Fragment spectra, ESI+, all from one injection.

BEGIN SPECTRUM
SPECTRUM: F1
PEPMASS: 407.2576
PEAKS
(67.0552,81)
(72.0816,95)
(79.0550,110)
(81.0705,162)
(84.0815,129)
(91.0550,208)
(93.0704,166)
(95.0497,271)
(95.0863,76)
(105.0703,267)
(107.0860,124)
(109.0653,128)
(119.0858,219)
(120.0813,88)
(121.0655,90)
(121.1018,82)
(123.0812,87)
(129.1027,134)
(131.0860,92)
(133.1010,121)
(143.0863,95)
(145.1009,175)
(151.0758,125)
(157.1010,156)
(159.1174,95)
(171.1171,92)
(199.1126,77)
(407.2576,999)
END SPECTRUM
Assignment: Low-mass fragments fit 171.1171 C13H15+, 159.1174 C12H15+, 157.1010 C12H13+, 151.0758 C9H11O2+, 143.0863 C11H11+, 133.1010 C10H13+, 131.0860 C10H11+, 129.1027 C6H13N2O+, 123.0812 C8H11O+, 121.1018 C9H13+, 121.0655 C8H9O+, 120.0813 C8H10N+, 119.0858 C9H11+, 109.0653 C7H9O+, 107.0860 C8H11+, 105.0703 C8H9+, 95.0497 C6H7O+, 93.0704 C7H9+, 81.0705 C6H9+. Possible markers: 120.0813 (phenylalanine immonium). No formula scored well. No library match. CE 27.5.

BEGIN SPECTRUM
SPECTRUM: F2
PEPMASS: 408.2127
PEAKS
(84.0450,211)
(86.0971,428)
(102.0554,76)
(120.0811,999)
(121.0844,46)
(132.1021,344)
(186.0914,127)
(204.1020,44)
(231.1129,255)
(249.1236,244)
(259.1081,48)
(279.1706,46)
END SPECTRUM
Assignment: [M+H]+ of C20H29N3O6; a weak lead is Glu-Ile-Phe, CCC(C)C(NC(=O)C(N)CCC(=O)O)C(=O)NC(Cc1ccccc1)C(=O)O or something close to it. Class: Polypeptides. (p = 0.52). CE 27.5.
Chance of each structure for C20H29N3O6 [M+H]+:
  Glu-Phe-Ile, CCC(C)C(NC(=O)C(Cc1ccccc1)NC(=O)C(N)CCC(=O)O)C(=O)O 10%
  Glu-Ile-Phe, CCC(C)C(NC(=O)C(N)CCC(=O)O)C(=O)NC(Cc1ccccc1)C(=O)O 7%
  other 83%
Peak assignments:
  84.0450 C4H6NO+
  86.0971 C5H12N+
  102.0554 C4H8NO2+
  120.0811 C8H10N+
  132.1021 C6H14NO2+
  186.0914 C12H12NO+
  204.1020 C12H14NO2+
  231.1129 C13H15N2O2+
  249.1236 C13H17N2O3+
  259.1081 C14H15N2O3+
  279.1706 C15H23N2O3+

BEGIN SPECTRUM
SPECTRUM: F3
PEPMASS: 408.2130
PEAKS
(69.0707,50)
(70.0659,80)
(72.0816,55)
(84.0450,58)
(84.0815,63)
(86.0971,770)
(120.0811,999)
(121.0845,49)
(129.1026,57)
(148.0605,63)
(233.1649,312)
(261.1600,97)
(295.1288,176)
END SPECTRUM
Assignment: Likely formula C20H29N3O6 ([M+H]+, ion C20H30N3O6+). Class: Polypeptides. (p = 0.98). CE 27.5.
Chance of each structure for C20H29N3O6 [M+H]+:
  Leu-Phe-Glu, CC(C)CC(N)C(=O)NC(Cc1ccccc1)C(=O)NC(CCC(=O)O)C(=O)O 28%
  Ile-Phe-Glu, CCC(C)C(N)C(=O)NC(Cc1ccccc1)C(=O)NC(CCC(=O)O)C(=O)O 17%
  other 55%
Peak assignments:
  69.0707 C5H9+
  70.0659 C4H8N+
  72.0816 C4H10N+
  84.0450 C4H6NO+
  84.0815 C5H10N+
  86.0971 C5H12N+
  120.0811 C8H10N+
  129.1026 C6H13N2O+
  148.0605 C5H10NO4+
  233.1649 C14H21N2O+
  261.1600 C15H21N2O2+
  295.1288 C14H19N2O5+

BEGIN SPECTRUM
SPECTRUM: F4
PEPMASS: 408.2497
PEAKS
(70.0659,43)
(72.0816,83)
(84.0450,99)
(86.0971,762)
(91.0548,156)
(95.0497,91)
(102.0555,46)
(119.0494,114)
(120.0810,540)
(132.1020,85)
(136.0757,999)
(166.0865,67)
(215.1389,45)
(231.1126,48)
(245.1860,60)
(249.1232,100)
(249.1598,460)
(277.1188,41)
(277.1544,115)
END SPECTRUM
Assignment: [M+H]+ of C21H33N3O5; a weak lead is Tyr-Leu-Ile, CCC(C)C(NC(=O)C(CC(C)C)NC(=O)C(N)Cc1ccc(O)cc1)C(=O)O or something close to it. (p = 0.52). CE 27.5.
Peak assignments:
  70.0659 C4H8N+
  72.0816 C4H10N+
  84.0450 C4H6NO+
  86.0971 C5H12N+
  91.0548 C7H7+
  95.0497 C6H7O+
  102.0555 C4H8NO2+
  119.0494 C8H7O+
  120.0810 C8H10N+
  132.1020 C6H14NO2+
  136.0757 C8H10NO+
  166.0865 C9H12NO2+
  215.1389 C10H19N2O3+
  231.1126 C13H15N2O2+
  245.1860 C12H25N2O3+
  249.1232 C13H17N2O3+
  249.1598 C14H21N2O2+
  277.1188 C14H17N2O4+
  277.1544 C15H21N2O3+

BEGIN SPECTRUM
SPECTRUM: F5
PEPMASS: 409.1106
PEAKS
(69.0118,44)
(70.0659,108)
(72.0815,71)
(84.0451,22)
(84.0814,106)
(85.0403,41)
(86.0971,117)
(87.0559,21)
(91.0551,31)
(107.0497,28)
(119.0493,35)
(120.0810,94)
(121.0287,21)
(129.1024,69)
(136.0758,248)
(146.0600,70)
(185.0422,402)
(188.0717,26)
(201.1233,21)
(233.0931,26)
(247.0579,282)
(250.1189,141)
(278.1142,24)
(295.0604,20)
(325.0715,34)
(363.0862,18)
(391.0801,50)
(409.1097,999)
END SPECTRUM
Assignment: Mass differences fit C6H10O5 to 247.0579. Low-mass fragments fit 146.0600 C9H8NO+, 136.0758 C8H10NO+, 129.1024 C6H13N2O+, 120.0810 C8H10N+, 107.0497 C7H7O+, 87.0559 C3H7N2O+, 86.0971 C5H12N+, 85.0403 C3H5N2O+, 84.0814 C5H10N+, 84.0451 C4H6NO+. Possible markers: 136.0758 (tyrosine immonium), 120.0810 (phenylalanine immonium), 86.0971 (leucine or isoleucine immonium). Tentative formulas, best first: C15H17N6O8+, score 0.24. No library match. CE 27.5.

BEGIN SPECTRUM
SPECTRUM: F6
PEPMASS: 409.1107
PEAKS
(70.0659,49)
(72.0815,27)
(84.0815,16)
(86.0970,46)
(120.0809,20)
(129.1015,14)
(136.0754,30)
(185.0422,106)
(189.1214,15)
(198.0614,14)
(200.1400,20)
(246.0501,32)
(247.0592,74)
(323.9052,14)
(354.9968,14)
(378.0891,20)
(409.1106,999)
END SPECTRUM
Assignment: Mass differences fit C6H10O5 to 247.0592. Low-mass fragments fit 120.0809 C8H10N+, 86.0970 C5H12N+, 84.0815 C5H10N+. Possible markers: 120.0809 (phenylalanine immonium), 86.0970 (leucine or isoleucine immonium), 84.0815 (lysine or pipecolate immonium). No formula scored well. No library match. CE 27.5.

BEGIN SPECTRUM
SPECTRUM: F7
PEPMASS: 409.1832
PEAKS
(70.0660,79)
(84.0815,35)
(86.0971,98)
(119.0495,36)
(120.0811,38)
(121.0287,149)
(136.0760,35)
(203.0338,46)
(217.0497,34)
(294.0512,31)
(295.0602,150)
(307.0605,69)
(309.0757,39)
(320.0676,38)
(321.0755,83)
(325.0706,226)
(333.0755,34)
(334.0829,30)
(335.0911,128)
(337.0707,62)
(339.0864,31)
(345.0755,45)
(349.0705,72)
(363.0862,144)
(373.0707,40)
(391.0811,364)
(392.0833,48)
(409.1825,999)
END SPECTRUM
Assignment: Low-mass fragments fit 136.0760 C8H10NO+, 120.0811 C8H10N+, 86.0971 C5H12N+, 84.0815 C5H10N+. Possible markers: 86.0971 (leucine or isoleucine immonium). No formula scored well. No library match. CE 27.5.

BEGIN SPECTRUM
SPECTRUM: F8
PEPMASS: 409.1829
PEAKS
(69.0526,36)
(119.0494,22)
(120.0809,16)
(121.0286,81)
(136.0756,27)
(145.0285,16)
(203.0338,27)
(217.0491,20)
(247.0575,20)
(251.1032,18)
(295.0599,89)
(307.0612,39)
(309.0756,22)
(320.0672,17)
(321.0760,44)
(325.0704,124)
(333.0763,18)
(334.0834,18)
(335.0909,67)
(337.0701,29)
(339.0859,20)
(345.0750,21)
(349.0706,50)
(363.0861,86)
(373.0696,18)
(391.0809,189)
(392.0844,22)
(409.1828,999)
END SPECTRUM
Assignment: Ion formula probably C19H30NaO8+. CE 27.5.
